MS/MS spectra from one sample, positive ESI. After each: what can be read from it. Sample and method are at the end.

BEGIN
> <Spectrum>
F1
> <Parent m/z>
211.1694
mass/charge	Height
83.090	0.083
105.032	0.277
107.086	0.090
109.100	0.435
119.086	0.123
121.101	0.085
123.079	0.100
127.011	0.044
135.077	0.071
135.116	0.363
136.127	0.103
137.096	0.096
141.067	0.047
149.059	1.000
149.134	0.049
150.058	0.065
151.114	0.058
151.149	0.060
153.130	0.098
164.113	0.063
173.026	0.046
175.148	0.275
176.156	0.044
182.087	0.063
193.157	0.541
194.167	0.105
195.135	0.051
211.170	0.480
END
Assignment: Ion formula C13H23O2+; adduct and structure open. Possibly formed in the source. tR 180 s.

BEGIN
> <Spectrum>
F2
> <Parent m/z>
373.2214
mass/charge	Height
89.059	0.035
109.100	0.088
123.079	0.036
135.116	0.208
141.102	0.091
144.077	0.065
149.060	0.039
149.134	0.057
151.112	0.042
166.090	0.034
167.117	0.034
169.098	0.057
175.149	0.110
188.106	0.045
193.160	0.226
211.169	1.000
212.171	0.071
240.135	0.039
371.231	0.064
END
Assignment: Likely formula C19H32O7 ([M+H]+, ion C19H33O7+). A better scan would help confirm this. tR 180 s.
Fragment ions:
- 211.169 = C13H23O2+
- 193.160 = C13H21O+
- 175.149 = C13H19+
- 151.112 = C10H15O+

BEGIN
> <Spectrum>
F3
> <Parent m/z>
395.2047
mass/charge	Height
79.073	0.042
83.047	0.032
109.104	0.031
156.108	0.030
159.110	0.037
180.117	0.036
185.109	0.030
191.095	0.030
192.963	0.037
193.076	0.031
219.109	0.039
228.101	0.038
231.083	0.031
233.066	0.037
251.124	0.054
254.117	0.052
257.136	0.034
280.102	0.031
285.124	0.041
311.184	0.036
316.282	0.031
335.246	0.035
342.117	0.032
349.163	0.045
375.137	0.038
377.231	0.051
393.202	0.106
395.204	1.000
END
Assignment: Ion formula C19H32NaO7+; adduct and structure open. Another ion of the same compound would help confirm this. tR 180 s.

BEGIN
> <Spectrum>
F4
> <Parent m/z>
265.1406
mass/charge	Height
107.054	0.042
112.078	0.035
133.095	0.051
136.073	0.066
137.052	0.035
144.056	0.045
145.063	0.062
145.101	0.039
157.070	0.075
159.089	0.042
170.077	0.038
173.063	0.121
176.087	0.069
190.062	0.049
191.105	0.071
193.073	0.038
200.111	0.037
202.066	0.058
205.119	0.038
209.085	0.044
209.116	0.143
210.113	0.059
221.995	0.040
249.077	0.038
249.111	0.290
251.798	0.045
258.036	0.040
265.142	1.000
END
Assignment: Ion formula probably C13H22NaO4+. A better scan would help confirm this. tR 180 s.

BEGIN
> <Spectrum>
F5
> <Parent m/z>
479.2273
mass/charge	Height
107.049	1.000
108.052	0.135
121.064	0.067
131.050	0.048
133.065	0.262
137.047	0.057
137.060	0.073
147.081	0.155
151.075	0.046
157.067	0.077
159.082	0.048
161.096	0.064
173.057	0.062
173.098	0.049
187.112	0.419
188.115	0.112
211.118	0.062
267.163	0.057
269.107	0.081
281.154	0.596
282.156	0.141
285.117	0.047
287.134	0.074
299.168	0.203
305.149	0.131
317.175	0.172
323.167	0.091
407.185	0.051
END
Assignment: Tentatively OCC1OC(OC(CCc2ccc(O)cc2)CC(O)CCc2ccc(O)cc2)C(O)C(O)C1O or a related isomer (C25H34O9, [M+H]+). tR 181 s.
Structure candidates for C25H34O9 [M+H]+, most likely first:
- OCC1OC(OC(CCc2ccc(O)cc2)CC(O)CCc2ccc(O)cc2)C(O)C(O)C1O: 0.32
- OCC1OC(OC(CCc2ccc(O)cc2)C(O)CCCc2ccc(O)cc2)C(O)C(O)C1O: 0.04
- other: 0.64
Fragment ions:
- 407.185 = C25H27O5+
- 317.175 = C19H25O4+
- 287.134 = C10H23O9+
- 285.117 = C10H21O9+
- 281.154 = C19H21O2+
- 211.118 = C8H19O6+
- 187.112 = C13H15O+
- 161.096 = C11H13O+
- 151.075 = C9H11O2+
- 147.081 = C10H11O+
- 137.060 = C8H9O2+
- 133.065 = C9H9O+
- 107.049 = C7H7O+

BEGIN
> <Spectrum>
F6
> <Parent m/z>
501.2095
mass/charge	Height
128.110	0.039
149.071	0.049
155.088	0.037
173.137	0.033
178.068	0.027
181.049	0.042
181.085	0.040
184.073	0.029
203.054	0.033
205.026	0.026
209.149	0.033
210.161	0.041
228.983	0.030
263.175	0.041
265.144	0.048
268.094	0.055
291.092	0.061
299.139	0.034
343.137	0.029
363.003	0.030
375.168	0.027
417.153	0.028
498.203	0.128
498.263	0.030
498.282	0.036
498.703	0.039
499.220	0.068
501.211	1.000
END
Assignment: Ion formula probably C25H34NaO9+. A better scan would help confirm this. tR 181 s.

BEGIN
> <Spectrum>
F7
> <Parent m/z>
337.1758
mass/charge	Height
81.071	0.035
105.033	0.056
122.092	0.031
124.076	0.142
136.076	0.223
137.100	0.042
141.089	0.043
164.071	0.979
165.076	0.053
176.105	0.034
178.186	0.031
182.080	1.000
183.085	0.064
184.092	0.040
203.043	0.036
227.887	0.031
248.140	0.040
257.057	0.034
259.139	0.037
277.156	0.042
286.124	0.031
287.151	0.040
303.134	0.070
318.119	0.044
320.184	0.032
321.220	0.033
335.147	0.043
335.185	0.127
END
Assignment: Ion formula probably C17H25N2O5+. Another ion of the same compound would help confirm this. tR 183 s.
Fragment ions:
- 303.134 = C16H19N2O4+
- 277.156 = C15H21N2O3+
- 182.080 = C9H12NO3+
- 164.071 = C9H10NO2+
- 136.076 = C8H10NO+
- 124.076 = C7H10NO+
- 105.033 = C7H5O+

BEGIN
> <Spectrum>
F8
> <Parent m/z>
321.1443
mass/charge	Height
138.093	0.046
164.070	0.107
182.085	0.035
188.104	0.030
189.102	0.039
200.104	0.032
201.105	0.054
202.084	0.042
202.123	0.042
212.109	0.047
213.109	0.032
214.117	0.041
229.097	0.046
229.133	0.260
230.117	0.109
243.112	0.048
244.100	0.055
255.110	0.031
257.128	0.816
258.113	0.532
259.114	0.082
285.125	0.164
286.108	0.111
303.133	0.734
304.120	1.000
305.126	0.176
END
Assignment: Ion formula C16H21N2O5+; adduct and structure open. tR 183 s.
Fragment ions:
- 305.126 = C16H19NO5+•
- 303.133 = C16H19N2O4+
- 286.108 = C16H16NO4+
- 258.113 = C15H16NO3+
- 257.128 = C15H17N2O2+
- 243.112 = C14H15N2O2+
- 230.117 = C14H16NO2+
- 229.133 = C14H17N2O+
- 229.097 = C13H13N2O2+
- 202.123 = C13H16NO+
- 164.070 = C9H10NO2+

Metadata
Organism: Homo sapiens
Instrument: maXis
Material: feces
Data set: Danone fermentation study
